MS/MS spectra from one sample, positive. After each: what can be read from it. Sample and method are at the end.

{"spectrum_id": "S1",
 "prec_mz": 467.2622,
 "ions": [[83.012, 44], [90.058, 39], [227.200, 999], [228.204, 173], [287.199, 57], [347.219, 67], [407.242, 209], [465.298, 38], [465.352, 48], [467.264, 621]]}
Ion C23H40NaO8+, likely [M+Na]+ of C23H40O8; structure open. Estimated probability 0.82. RT 6.3 min.
Peak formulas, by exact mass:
  m/z 83.012 C4H3O2+
  m/z 227.200 C14H27O2+
  m/z 287.199 C17H28NaO2+ loss of C6H12O6
  m/z 467.264 C23H40NaO8+ precursor

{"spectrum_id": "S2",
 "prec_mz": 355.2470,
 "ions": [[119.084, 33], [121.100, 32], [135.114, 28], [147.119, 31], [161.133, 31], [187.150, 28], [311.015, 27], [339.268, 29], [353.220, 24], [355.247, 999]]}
Best ion formula, uncertain: C20H35O5+. RT 6.3 min.

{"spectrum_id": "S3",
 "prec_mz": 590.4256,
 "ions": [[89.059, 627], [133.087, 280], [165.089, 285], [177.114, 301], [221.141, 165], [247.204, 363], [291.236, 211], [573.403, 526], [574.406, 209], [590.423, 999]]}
Best ion formula, uncertain: C31H60NO9+. RT 6.4 min.

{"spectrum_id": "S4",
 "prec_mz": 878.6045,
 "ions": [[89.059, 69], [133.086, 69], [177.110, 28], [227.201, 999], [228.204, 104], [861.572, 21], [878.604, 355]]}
Likely CCCCCCCCCCCC(=O)OCCOCCOCCOCCOCCOCCOCCOCCOCCOCCOCCOCCOCCOCCOCCO or a close isomer (C42H84O17, [M+NH4]+). Estimated probability 0.76. RT 6.2 min.
Chance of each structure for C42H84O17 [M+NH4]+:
  CCCCCCCCCCCC(=O)OCCOCCOCCOCCOCCOCCOCCOCCOCCOCCOCCOCCOCCOCCOCCO, p=0.76
  other, p=0.24
Peak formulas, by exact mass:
  m/z 89.059 C4H9O2+
  m/z 133.086 C6H13O3+
  m/z 227.201 C14H27O2+
  m/z 878.604 C42H88NO17+ precursor

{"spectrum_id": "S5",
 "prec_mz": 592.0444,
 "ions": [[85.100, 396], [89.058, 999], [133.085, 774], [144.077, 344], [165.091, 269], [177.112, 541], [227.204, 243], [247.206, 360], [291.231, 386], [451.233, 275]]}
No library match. No formula scored well. Low-mass fragments fit 85.100 C6H13+. RT 6.2 min.

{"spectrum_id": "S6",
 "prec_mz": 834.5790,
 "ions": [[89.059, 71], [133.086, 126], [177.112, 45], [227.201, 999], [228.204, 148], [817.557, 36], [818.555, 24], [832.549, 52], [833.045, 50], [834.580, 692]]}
Likely CCCCCCCCCCCC(=O)OCCOCCOCCOCCOCCOCCOCCOCCOCCOCCOCCOCCOCCOCCO or a close isomer (C40H80O16, [M+NH4]+). Likely class: Fatty Acyls. Estimated probability 0.76. RT 6.2 min.
Chance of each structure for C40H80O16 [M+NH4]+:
  CCCCCCCCCCCC(=O)OCCOCCOCCOCCOCCOCCOCCOCCOCCOCCOCCOCCOCCOCCO, p=0.76
  other, p=0.24
Peak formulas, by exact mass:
  m/z 89.059 C4H9O2+
  m/z 133.086 C6H13O3+
  m/z 177.112 C8H17O4+
  m/z 227.201 C14H27O2+
  m/z 834.580 C40H84NO16+ precursor

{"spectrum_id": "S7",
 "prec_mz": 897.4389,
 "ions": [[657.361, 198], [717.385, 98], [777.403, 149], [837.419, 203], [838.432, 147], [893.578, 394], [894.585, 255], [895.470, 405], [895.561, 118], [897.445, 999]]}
Best ion formula, uncertain: C43H70NaO18+. A better scan would help confirm this. RT 6.6 min.

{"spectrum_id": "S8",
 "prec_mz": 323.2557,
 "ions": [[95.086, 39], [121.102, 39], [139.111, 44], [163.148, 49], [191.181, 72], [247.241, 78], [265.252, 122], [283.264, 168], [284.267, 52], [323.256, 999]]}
Best ion formula, uncertain: C18H36NaO3+. Estimated probability 0.85. RT 6.5 min.
Peak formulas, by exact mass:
  m/z 95.086 C7H11+
  m/z 121.102 C9H13+
  m/z 139.111 C9H15O+ loss of C9H21NaO2
  m/z 163.148 C12H19+ loss of C6H17NaO3
  m/z 265.252 C18H33O+ loss of H3NaO2
  m/z 283.264 C18H35O2+ loss of HNaO
  m/z 323.256 C18H36NaO3+ precursor

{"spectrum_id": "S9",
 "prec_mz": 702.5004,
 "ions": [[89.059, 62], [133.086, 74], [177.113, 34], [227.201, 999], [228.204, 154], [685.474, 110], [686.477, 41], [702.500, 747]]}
Likely CCCCCCCCCCCC(=O)OCCOCCOCCOCCOCCOCCOCCOCCOCCOCCOCCO or a close isomer (C34H68O13, [M+NH4]+). Likely class: Fatty Acyls. Estimated probability 0.76. RT 6.2 min.
Chance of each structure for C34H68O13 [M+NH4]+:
  CCCCCCCCCCCC(=O)OCCOCCOCCOCCOCCOCCOCCOCCOCCOCCOCCO, p=0.76
  other, p=0.24
Peak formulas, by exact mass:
  m/z 89.059 C4H9O2+
  m/z 133.086 C6H13O3+
  m/z 227.201 C14H27O2+
  m/z 685.474 C34H69O13+ loss of NH3
  m/z 702.500 C34H72NO13+ precursor

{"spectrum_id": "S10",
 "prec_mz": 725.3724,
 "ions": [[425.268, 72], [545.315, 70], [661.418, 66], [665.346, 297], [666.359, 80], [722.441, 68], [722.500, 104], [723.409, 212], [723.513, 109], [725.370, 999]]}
Best ion formula, uncertain: C35H58NaO14+. RT 6.4 min.

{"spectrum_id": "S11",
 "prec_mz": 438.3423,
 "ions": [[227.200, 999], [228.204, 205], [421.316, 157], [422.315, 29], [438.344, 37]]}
Likely CCCCCCCCCCCC(=O)OCCOCCOCCOCCOCCO or a close isomer (C22H44O7, [M+NH4]+). Likely class: Fatty Acyls. Estimated probability 0.75. RT 6.3 min.
Chance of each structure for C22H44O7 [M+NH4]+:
  CCCCCCCCCCCC(=O)OCCOCCOCCOCCOCCO, p=0.75
  other, p=0.25
Peak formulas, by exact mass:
  m/z 227.200 C14H27O2+
  m/z 421.316 C22H45O7+ loss of NH3
  m/z 438.344 C22H48NO7+ precursor

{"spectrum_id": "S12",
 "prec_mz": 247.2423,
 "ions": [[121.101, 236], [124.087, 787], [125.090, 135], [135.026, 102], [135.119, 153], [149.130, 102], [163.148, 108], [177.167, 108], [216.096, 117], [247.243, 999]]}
Composition C18H31+; not identified further. A better scan would help confirm this. Much of the strong signal is not assigned to this ion. RT 6.5 min.

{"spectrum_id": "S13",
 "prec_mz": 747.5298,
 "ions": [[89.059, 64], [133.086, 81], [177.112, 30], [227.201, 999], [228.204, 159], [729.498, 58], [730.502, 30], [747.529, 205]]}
[M+NH4]+ of C36H72O14; a weak lead is CCCCCCCCCCCC(=O)OCCOCCOCCOCCOCCOCCOCCOCCOCCOCCOCCOCCO or something close to it. Likely class: Fatty Acyls. What was isolated is the M+1 isotope of that ion. Estimated probability 0.63. RT 6.2 min.

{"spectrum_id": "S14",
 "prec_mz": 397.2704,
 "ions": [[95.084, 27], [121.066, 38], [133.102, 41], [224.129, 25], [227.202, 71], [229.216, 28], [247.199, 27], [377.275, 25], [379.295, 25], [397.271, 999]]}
Composition C24H38NaO3+; not identified further. Another ion of the same compound would help confirm this. RT 6.4 min.

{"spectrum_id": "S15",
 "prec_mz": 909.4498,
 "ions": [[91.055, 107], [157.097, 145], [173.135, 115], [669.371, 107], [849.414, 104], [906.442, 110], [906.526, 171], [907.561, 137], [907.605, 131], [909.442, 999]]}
Best ion formula, uncertain: C44H70NaO18+. A better scan would help confirm this. RT 6.5 min.

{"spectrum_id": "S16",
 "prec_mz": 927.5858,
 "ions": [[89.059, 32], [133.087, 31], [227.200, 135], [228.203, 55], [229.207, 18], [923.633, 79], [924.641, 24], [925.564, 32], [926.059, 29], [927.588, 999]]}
[M+Na]+ of C44H88O18; a weak lead is CCCCCCCCCCCC(=O)OCCOCCOCCOCCOCCOCCOCCOCCOCCOCCOCCOCCOCCOCCOCCOCCO or something close to it. RT 6.2 min.

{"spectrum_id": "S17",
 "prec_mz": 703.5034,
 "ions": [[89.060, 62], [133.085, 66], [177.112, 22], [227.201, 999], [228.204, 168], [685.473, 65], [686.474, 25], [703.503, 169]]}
Ion C34H72NO13+, likely [M+NH4]+ of C34H68O13; structure open. What was isolated is the M+1 isotope of that ion. Estimated probability 0.79. RT 6.2 min.

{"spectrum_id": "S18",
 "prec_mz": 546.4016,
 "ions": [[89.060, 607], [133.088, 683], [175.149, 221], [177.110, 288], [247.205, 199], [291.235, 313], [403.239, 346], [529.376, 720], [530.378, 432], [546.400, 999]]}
Best ion formula, uncertain: C29H56NO8+. RT 6.4 min.

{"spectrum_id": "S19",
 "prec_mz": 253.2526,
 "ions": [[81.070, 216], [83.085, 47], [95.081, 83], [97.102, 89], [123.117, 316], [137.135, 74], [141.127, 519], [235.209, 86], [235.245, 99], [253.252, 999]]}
Ion C17H33O+, likely [M+H]+ of C17H32O; structure open. A better scan would help confirm this. Estimated probability 0.73. RT 6.6 min.
Peak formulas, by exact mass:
  m/z 81.070 C6H9+ loss of C11H24O
  m/z 83.085 C6H11+ loss of C11H22O
  m/z 123.117 C9H15+ loss of C8H18O
  m/z 141.127 C9H17O+ loss of C8H16
  m/z 253.252 C17H33O+ precursor

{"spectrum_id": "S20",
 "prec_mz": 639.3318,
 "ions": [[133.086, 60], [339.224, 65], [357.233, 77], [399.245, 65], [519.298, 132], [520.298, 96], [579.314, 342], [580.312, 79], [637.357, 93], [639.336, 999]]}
Best ion formula, uncertain: C31H52NaO12+. A better scan would help confirm this. Estimated probability 0.79. RT 6.5 min.
Peak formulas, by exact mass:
  m/z 133.086 C6H13O3+
  m/z 520.298 C27H45NaO8+•
  m/z 639.336 C31H52NaO12+ precursor

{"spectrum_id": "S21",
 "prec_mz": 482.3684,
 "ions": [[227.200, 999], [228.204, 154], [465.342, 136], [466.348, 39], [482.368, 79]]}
Likely CCCCCCCCCCCC(=O)OCCOCCOCCOCCOCCOCCO or a close isomer (C24H48O8, [M+NH4]+). Likely class: Fatty Acyls. Estimated probability 0.77. RT 6.3 min.
Chance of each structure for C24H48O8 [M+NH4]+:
  CCCCCCCCCCCC(=O)OCCOCCOCCOCCOCCOCCO, p=0.77
  other, p=0.23
Peak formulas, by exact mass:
  m/z 227.200 C14H27O2+
  m/z 465.342 C24H49O8+ loss of NH3
  m/z 482.368 C24H52NO8+ precursor

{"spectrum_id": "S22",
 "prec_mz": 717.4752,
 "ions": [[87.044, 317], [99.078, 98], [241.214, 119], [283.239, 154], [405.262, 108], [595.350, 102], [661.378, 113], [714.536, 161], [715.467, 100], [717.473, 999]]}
Best ion formula, uncertain: C38H69O12+. A better scan would help confirm this. RT 6.5 min.

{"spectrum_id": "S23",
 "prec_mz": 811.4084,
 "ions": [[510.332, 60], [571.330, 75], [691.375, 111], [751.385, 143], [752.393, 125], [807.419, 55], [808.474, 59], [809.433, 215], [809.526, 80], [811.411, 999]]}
Best ion formula, uncertain: C39H64NaO16+. RT 6.5 min.

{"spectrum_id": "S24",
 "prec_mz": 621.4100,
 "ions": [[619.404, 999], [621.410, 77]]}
Best ion formula, uncertain: C30H60NaO11+. What was isolated is the M+2 isotope of that ion. Estimated probability 0.71. RT 6.2 min.

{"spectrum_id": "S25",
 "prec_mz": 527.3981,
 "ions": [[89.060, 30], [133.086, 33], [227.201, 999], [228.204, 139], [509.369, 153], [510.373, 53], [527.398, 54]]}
Ion C26H56NO9+, likely [M+NH4]+ of C26H52O9; structure open. What was isolated is the M+1 isotope of that ion. Estimated probability 0.71. RT 6.3 min.

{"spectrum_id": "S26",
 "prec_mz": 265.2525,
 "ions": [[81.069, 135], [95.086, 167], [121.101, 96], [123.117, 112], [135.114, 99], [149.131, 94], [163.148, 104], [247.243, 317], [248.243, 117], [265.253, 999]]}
Composition C18H33O+; not identified further. A better scan would help confirm this. RT 6.4 min.

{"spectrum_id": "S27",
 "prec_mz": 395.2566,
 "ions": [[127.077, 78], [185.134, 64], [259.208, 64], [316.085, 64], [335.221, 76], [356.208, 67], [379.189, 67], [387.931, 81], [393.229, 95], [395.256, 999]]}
Composition C24H36NaO3+; not identified further. Another ion of the same compound would help confirm this. RT 6.5 min.

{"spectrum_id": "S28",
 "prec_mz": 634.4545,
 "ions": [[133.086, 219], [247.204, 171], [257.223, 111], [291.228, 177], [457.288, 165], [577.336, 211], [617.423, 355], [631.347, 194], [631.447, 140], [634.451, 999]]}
Best ion formula, uncertain: C33H64NO10+. RT 6.4 min.

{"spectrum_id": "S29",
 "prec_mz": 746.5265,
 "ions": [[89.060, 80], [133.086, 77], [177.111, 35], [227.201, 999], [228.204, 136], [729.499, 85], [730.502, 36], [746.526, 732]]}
Likely CCCCCCCCCCCC(=O)OCCOCCOCCOCCOCCOCCOCCOCCOCCOCCOCCOCCO or a close isomer (C36H72O14, [M+NH4]+). Likely class: Fatty Acyls. Estimated probability 0.72. RT 6.2 min.
Chance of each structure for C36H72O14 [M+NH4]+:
  CCCCCCCCCCCC(=O)OCCOCCOCCOCCOCCOCCOCCOCCOCCOCCOCCOCCO, p=0.72
  other, p=0.28
Peak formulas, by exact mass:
  m/z 89.060 C4H9O2+
  m/z 133.086 C6H13O3+
  m/z 227.201 C14H27O2+
  m/z 729.499 C36H73O14+ loss of NH3
  m/z 746.526 C36H76NO14+ precursor

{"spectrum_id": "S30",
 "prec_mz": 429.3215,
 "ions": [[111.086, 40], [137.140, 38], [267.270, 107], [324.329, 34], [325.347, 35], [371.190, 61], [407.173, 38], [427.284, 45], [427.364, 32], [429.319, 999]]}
Best ion formula, uncertain: C24H45O6+. RT 6.6 min.

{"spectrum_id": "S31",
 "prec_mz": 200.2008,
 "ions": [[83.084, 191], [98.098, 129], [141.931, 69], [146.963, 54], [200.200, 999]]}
Composition C12H26NO+; not identified further. A better scan would help confirm this. RT 6.6 min.

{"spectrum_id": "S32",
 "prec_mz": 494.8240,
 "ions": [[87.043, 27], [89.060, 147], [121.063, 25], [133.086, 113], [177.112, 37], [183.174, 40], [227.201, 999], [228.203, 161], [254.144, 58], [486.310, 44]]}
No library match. No formula scored well. Low-mass fragments fit 133.086 C6H13O3+, 89.060 C4H9O2+. RT 6.2 min.

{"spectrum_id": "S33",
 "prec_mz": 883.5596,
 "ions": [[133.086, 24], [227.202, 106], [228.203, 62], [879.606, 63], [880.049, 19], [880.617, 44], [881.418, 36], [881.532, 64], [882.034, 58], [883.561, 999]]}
Best ion formula, uncertain: C42H84NaO17+. RT 6.2 min.

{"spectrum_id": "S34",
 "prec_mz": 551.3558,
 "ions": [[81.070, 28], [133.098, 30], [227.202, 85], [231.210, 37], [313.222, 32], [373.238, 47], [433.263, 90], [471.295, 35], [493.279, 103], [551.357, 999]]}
Best ion formula, uncertain: C31H51O8+. A better scan would help confirm this. RT 6.4 min.

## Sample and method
Organism: Homo sapiens
MS platform: maXis
Study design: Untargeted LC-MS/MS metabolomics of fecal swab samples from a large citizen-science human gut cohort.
Material: feces
Clinical group: healthy
Extract: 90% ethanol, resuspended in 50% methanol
Dataset: AmericanGut3K dataset
